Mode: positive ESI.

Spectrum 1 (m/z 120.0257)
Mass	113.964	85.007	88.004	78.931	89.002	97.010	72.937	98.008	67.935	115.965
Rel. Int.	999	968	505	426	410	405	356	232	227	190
Likely inorganic or metal-containing ion. This scan alone may not settle the call. It comes off at 7.8 min.

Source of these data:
Species: Mus musculus
MS platform: Q-Exactive
Preparation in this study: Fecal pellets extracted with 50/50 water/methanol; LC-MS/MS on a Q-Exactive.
Material: feces
Latitude and longitude as deposited: 32.84 N, 117.26 W
Extract: 50/50 water/methanol
Genotype: LDLR knockout
Setting: In chamber
Cage: 10
Time: collection 5
Treatment: intermittent hypoxia (IHH)
Dose: 4 weeks
Medium: high-fat diet
Study: Mouse Fecal Metabolites
Keywords: Mouse, Fecal, Feces
Accession: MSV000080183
